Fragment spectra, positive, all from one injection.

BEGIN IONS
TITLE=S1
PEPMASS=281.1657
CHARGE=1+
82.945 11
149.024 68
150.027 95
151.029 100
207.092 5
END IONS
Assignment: Ion formula probably C16H23O4+. The selected precursor is its M+2 isotope peak. RT = 544 s Energy setting: 30.

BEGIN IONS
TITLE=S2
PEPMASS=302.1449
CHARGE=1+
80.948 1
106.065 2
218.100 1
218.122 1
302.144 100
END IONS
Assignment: Ion formula probably C16H22NaO4+. The selected precursor is its M+1 isotope peak. RT = 709 s Energy setting: 30.

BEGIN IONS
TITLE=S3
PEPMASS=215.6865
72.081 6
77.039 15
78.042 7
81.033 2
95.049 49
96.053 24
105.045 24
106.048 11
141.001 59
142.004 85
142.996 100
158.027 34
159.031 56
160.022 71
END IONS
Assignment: Formula: undetermined. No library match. The spectrum may be mixed. RT = 439 s Energy setting: 30.

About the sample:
Source: Arabidopsis thaliana
MS platform: Thermo Q Exactive HF hybrid Orbitrap
Method: lipidomics, CSH C18, positive mode
Material: plant tissue
Data set: Arabidopsis Nit1 knockout metabolomics
Repository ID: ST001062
